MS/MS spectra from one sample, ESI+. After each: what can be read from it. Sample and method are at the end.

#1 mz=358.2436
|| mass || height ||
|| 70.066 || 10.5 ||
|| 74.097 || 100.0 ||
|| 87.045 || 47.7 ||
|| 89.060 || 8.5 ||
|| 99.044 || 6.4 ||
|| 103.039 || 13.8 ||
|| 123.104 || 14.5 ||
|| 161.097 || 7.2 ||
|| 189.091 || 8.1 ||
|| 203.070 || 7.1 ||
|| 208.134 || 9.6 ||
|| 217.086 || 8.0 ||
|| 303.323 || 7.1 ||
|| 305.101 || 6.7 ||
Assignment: By mass alone: 103.039 C4H7O3+, 99.044 C5H7O2+, 89.060 C4H9O2+, 87.045 C4H7O2+, 74.097 C4H12N+, 70.066 C4H8N+. Retention 142 s.

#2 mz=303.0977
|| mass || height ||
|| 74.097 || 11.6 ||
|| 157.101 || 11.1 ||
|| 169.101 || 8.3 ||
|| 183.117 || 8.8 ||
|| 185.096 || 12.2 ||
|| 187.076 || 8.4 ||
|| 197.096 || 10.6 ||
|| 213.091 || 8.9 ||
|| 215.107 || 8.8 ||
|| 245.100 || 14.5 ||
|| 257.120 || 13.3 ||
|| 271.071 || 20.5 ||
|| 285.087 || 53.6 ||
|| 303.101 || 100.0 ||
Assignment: Mass differences fit H2O to 285.087. By mass alone: 169.101 C13H13+, 74.097 C4H12N+. Retention 163 s.

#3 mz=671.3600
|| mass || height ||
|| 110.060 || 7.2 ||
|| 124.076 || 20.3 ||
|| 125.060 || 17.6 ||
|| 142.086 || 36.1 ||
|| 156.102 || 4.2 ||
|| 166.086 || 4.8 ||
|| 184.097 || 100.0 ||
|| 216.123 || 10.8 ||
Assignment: By mass alone: 142.086 C7H12NO2+, 125.060 C7H9O2+, 124.076 C7H10NO+, 110.060 C6H8NO+. Retention 129 s.

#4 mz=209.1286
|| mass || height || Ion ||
|| 59.050 || 8.8 || C3H7O+ ||
|| 79.055 || 6.0 || C6H7+ ||
|| 89.060 || 24.3 ||  ||
|| 93.070 || 6.5 || C7H9+ ||
|| 96.081 || 10.3 || C6H10N+ ||
|| 109.065 || 5.9 || C7H9O+ ||
|| 121.064 || 9.3 || C8H9O+ ||
|| 135.080 || 12.9 || C9H11O+ ||
|| 149.059 || 9.2 || C9H9O2+ ||
|| 149.096 || 6.4 || C10H13O+ ||
|| 163.039 || 6.0 ||  ||
|| 163.075 || 10.9 || C10H11O2+ ||
|| 191.118 || 60.3 || C11H15N2O+ ||
|| 209.129 || 100.0 || C11H17N2O2+ precursor ||
Assignment: Composition C11H17N2O2+; not identified further. This scan alone may not settle the call. Retention 111 s.

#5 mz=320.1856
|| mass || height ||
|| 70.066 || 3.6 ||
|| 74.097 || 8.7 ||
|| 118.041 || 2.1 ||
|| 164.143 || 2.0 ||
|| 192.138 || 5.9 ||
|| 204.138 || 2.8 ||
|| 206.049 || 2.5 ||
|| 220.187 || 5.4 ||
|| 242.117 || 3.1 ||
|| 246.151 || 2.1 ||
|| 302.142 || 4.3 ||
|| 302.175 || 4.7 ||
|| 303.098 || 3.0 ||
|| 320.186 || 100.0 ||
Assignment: Composition C18H26NO4+; not identified further. Retention 89 s.

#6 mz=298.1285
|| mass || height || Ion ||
|| 74.024 || 43.2 || C2H4NO2+ ||
|| 74.097 || 67.2 || C4H12N+ ||
|| 87.045 || 40.4 || C4H7O2+ ||
|| 165.092 || 30.8 || C10H13O2+ ||
|| 175.076 || 42.1 || C11H11O2+ ||
|| 192.102 || 48.7 || C11H14NO2+ ||
|| 207.102 || 32.9 || C12H15O3+ ||
|| 208.133 || 37.3 || C12H18NO2+ ||
|| 234.113 || 37.6 || C13H16NO3+ ||
|| 238.107 || 52.5 ||  ||
|| 252.124 || 71.1 || C13H18NO4+ ||
|| 280.118 || 49.7 || C14H18NO5+ ||
|| 280.191 || 80.2 ||  ||
|| 298.131 || 100.0 || C14H20NO6+ precursor ||
Assignment: Ion C14H20NO6+, likely [M+H]+ of C14H19NO6; structure open. Likely class: Carboxylic acids and derivatives. Retention 138 s.

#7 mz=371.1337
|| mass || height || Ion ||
|| 74.097 || 100.0 ||  ||
|| 81.070 || 17.4 || C6H9+ ||
|| 89.060 || 90.2 || C4H9O2+ ||
|| 95.050 || 20.1 || C6H7O+ ||
|| 111.044 || 16.6 || C6H7O2+ ||
|| 133.086 || 22.7 || C6H13O3+ ||
|| 163.075 || 16.5 ||  ||
|| 177.092 || 16.8 || C11H13O2+ ||
|| 205.086 || 21.7 || C12H13O3+ ||
|| 217.087 || 17.1 || C13H13O3+ ||
|| 219.100 || 17.6 ||  ||
|| 257.113 || 20.8 ||  ||
|| 289.106 || 17.3 ||  ||
|| 341.171 || 18.6 ||  ||
Assignment: Tentative composition C17H23O9+. Retention 173 s.

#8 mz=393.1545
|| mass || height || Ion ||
|| 74.097 || 100.0 ||  ||
|| 109.065 || 47.3 || C7H9O+ ||
|| 159.081 || 41.6 || C11H11O+ ||
|| 171.081 || 41.4 || C12H11O+ ||
|| 185.097 || 43.9 || C13H13O+ ||
|| 197.097 || 43.4 || C14H13O+ ||
|| 211.112 || 49.6 || C15H15O+ ||
|| 213.092 || 40.3 || C14H13O2+ ||
|| 227.107 || 45.5 || C15H15O2+ ||
|| 241.086 || 46.0 || C15H13O3+ ||
|| 329.105 || 50.8 ||  ||
|| 347.117 || 46.8 ||  ||
|| 375.112 || 83.5 ||  ||
|| 375.157 || 52.0 ||  ||
Assignment: Tentative composition C20H25O8+. Retention 164 s.

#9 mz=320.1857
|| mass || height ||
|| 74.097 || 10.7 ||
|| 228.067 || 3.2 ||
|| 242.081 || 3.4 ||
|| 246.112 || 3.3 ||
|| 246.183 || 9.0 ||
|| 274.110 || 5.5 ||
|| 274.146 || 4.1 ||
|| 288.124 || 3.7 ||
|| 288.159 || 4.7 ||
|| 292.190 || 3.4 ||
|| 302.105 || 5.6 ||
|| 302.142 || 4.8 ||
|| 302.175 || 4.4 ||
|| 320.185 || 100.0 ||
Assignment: Composition C18H26NO4+; not identified further. Retention 160 s.

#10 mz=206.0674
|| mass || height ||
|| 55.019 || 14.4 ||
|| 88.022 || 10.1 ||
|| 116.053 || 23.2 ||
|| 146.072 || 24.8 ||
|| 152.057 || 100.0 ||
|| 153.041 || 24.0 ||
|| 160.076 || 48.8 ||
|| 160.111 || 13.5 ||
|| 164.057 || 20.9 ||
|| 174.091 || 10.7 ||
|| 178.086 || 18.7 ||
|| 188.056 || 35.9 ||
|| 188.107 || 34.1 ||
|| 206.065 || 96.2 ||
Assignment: Mass differences fit C2H2O to 164.057. By mass alone: 164.057 C6H6N5O+. Retention 122 s.

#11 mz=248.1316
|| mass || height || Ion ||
|| 71.050 || 5.9 || C4H7O+ ||
|| 74.024 || 6.4 || C2H4NO2+ ||
|| 91.021 || 5.3 || C3H7OS+ ||
|| 93.070 || 7.3 || C7H9+ ||
|| 112.112 || 7.0 || C7H14N+ ||
|| 150.128 || 5.9 || C10H16N+ ||
|| 152.144 || 8.0 || C10H18N+ ||
|| 155.089 || 6.5 || C9H15S+ ||
|| 167.089 || 24.9 || C10H15S+ ||
|| 184.116 || 17.6 || C10H18NS+ ||
|| 187.133 || 6.6 || C10H19O3+ ||
|| 202.125 || 25.1 ||  ||
|| 230.117 || 8.9 ||  ||
|| 248.129 || 100.0 ||  ||
Assignment: Tentative composition C11H22NO3S+. Retention 145 s.

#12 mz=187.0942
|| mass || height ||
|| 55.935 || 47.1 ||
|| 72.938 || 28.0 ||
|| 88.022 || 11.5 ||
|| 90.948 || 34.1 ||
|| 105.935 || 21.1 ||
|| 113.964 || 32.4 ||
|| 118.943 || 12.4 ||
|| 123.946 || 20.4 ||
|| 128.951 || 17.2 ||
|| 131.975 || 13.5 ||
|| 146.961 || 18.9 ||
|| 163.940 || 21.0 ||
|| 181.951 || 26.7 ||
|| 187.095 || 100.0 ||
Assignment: No confident match or formula. Retention 90 s.

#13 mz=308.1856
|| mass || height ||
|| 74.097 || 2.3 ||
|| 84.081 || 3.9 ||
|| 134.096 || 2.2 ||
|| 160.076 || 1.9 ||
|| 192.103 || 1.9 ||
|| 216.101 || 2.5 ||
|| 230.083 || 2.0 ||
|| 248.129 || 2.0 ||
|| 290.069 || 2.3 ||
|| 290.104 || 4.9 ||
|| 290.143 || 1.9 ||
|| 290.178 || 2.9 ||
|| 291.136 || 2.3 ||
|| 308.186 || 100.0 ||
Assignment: Tentative composition C17H26NO4+. Retention 101 s.

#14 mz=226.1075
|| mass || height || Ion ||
|| 84.081 || 15.2 || C5H10N+ ||
|| 109.064 || 6.0 || C7H9O+ ||
|| 122.096 || 9.8 || C8H12N+ ||
|| 148.075 || 6.3 || C9H10NO+ ||
|| 152.070 || 8.1 ||  ||
|| 152.107 || 63.7 || C9H14NO+ ||
|| 162.091 || 6.5 ||  ||
|| 166.084 || 7.7 ||  ||
|| 166.122 || 7.0 ||  ||
|| 180.065 || 7.4 ||  ||
|| 180.101 || 43.4 || C10H14NO2+ ||
|| 198.113 || 21.2 || C10H16NO3+ ||
|| 208.093 || 7.6 ||  ||
|| 226.107 || 100.0 || C11H16NO4+ precursor ||
Assignment: Ion C11H16NO4+, likely [M+H]+ of C11H15NO4; structure open. This scan alone may not settle the call. Retention 124 s.

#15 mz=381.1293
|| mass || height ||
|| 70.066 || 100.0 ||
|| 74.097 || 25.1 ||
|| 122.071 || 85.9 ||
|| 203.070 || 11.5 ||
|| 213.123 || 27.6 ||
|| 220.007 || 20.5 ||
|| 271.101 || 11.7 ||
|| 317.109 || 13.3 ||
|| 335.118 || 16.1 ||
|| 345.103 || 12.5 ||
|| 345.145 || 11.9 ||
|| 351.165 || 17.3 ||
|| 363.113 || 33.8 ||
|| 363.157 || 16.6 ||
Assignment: By mass alone: 122.071 C6H8N3+, 74.097 C4H12N+. Retention 116 s.

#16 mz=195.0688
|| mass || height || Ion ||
|| 71.050 || 75.5 || C4H7O+ ||
|| 75.045 || 44.7 || C3H7O2+ ||
|| 89.024 || 37.2 || C3H5O3+ ||
|| 89.060 || 16.1 || C4H9O2+ ||
|| 93.070 || 4.7 || C7H9+ ||
|| 103.039 || 36.6 || C4H7O3+ ||
|| 121.050 || 11.0 || C4H9O4+ ||
|| 131.070 || 100.0 || C6H11O3+ ||
|| 135.046 || 6.2 ||  ||
|| 163.041 || 7.2 ||  ||
|| 167.082 || 43.4 ||  ||
|| 177.103 || 4.6 ||  ||
Assignment: Ion C7H15O4S+, likely [M+H]+ of C7H14O4S; structure open. Retention 93 s.

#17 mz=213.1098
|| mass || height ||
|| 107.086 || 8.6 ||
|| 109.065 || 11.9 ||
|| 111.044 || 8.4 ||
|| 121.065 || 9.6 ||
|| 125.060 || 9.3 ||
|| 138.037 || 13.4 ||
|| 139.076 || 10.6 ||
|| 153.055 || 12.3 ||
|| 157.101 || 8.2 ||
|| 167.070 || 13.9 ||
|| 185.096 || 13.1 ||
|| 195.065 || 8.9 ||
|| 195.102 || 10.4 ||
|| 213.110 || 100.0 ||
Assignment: By mass alone: 153.055 C8H9O3+. Retention 145 s.

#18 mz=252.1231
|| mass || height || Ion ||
|| 148.076 || 5.9 || C9H10NO+ ||
|| 174.091 || 6.5 || C11H12NO+ ||
|| 178.086 || 5.9 || C10H12NO2+ ||
|| 188.107 || 7.4 || C12H14NO+ ||
|| 192.102 || 15.6 || C11H14NO2+ ||
|| 202.086 || 11.2 || C12H12NO2+ ||
|| 206.080 || 11.1 ||  ||
|| 206.117 || 11.3 ||  ||
|| 207.114 || 6.0 ||  ||
|| 220.097 || 18.1 || C12H14NO3+ ||
|| 234.074 || 10.0 ||  ||
|| 234.113 || 100.0 || C13H16NO3+ ||
|| 234.151 || 6.2 ||  ||
|| 252.124 || 81.1 || C13H18NO4+ precursor ||
Assignment: Ion C13H18NO4+, likely [M+H]+ of C13H17NO4; structure open. Retention 89 s.

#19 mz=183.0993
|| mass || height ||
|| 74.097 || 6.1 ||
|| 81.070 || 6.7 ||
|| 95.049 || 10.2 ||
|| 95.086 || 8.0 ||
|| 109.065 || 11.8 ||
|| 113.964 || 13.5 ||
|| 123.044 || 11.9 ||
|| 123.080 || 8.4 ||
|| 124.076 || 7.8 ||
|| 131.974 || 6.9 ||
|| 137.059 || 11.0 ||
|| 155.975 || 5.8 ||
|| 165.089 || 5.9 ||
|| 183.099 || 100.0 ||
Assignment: Tentative composition C6H11N6O+. Retention 107 s.

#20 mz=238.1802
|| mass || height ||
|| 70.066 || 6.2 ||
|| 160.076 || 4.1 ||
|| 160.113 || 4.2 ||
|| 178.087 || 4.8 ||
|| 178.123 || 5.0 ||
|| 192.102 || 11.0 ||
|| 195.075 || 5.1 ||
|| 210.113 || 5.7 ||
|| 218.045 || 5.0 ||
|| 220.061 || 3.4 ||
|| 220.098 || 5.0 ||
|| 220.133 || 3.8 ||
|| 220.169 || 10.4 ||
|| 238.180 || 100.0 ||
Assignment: Ion C14H24NO2+, likely [M+H]+ of C14H23NO2; structure open. Retention 130 s.

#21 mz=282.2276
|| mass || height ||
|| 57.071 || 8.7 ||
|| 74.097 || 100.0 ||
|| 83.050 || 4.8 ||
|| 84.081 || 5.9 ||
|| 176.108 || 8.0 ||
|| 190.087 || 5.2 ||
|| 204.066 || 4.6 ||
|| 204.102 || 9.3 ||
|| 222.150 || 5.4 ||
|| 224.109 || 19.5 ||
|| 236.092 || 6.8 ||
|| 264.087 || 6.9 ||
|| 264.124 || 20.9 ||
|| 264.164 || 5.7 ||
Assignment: By mass alone: 74.097 C4H12N+. Retention 121 s.

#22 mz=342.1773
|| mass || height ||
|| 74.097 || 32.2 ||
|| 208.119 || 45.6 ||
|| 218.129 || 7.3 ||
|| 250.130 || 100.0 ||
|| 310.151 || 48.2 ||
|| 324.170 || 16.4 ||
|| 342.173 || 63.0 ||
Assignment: Mass differences fit CH4O to 310.151. By mass alone: 74.097 C4H12N+. Retention 167 s.

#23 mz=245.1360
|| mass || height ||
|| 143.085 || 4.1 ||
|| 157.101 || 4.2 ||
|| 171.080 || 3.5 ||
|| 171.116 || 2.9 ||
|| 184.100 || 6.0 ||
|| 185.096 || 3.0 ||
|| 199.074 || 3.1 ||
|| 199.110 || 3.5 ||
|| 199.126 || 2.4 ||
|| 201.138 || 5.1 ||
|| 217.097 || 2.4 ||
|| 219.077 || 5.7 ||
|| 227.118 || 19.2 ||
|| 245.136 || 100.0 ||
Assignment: By mass alone: 157.101 C12H13+. Retention 145 s.

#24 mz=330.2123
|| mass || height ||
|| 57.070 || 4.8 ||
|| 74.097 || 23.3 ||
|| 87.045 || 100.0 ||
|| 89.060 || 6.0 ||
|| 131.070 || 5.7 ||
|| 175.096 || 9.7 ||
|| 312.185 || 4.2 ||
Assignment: By mass alone: 89.060 C4H9O2+, 87.045 C4H7O2+, 74.097 C4H12N+. Retention 142 s.

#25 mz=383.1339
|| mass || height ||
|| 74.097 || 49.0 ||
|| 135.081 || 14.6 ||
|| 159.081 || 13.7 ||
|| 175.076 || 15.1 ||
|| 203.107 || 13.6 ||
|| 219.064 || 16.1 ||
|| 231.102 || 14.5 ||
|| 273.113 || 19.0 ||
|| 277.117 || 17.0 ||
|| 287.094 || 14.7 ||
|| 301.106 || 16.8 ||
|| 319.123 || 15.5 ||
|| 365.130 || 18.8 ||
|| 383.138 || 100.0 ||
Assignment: By mass alone: 135.081 C9H11O+, 74.097 C4H12N+. Retention 178 s.

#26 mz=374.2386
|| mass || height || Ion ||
|| 74.097 || 23.2 ||  ||
|| 87.045 || 100.0 || C4H7O2+ ||
|| 89.060 || 10.1 || C4H9O2+ ||
|| 113.060 || 6.2 || C6H9O2+ ||
|| 131.070 || 15.6 || C6H11O3+ ||
|| 374.238 || 4.5 || C15H36NO9+ precursor ||
Assignment: Tentative composition C15H36NO9+. This spectrum alone may not be enough to confirm it. Retention 161 s.

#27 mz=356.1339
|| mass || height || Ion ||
|| 57.071 || 12.7 || C4H9+ ||
|| 70.066 || 5.4 || C4H8N+ ||
|| 74.097 || 100.0 || C4H12N+ ||
|| 98.060 || 5.2 || C5H8NO+ ||
|| 181.086 || 6.2 || C10H13O3+ ||
|| 203.107 || 7.1 || C13H15O2+ ||
|| 232.097 || 6.6 || C13H14NO3+ ||
|| 260.092 || 5.8 || C14H14NO4+ ||
|| 274.110 || 4.9 ||  ||
|| 278.102 || 5.9 || C14H16NO5+ ||
|| 292.118 || 11.3 || C15H18NO5+ ||
|| 320.114 || 8.1 || C16H18NO6+ ||
|| 324.110 || 4.9 ||  ||
|| 338.123 || 13.6 ||  ||
Assignment: Ion C16H22NO8+, likely [M+H]+ of C16H21NO8; structure open. Retention 163 s.

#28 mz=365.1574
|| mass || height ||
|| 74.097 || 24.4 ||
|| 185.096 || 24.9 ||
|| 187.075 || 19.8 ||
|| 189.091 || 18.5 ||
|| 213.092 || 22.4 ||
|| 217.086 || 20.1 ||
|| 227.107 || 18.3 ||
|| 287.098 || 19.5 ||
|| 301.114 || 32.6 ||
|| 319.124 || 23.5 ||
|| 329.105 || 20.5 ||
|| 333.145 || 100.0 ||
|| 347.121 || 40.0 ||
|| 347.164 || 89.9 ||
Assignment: Tentative composition C14H30KO8+. This ion alone may not settle the call. Retention 152 s.

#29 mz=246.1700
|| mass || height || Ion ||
|| 57.034 || 8.5 || C3H5O+ ||
|| 58.066 || 8.8 || C3H8N+ ||
|| 106.087 || 17.5 || C4H12NO2+ ||
|| 141.091 || 4.3 || C8H13O2+ ||
|| 185.117 || 100.0 || C10H17O3+ ||
|| 228.112 || 4.2 ||  ||
Assignment: Tentative composition C12H24NO4+. Retention 152 s.

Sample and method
Source given for the study: environmental samples
Acquired on: Q Exactive HF
Preparation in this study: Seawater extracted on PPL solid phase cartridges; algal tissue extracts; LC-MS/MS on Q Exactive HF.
Extract: PPL solid phase extraction
Setting: kelp forest site 2
Water position: Mid_water
Material: seawater dissolved organic matter
Study: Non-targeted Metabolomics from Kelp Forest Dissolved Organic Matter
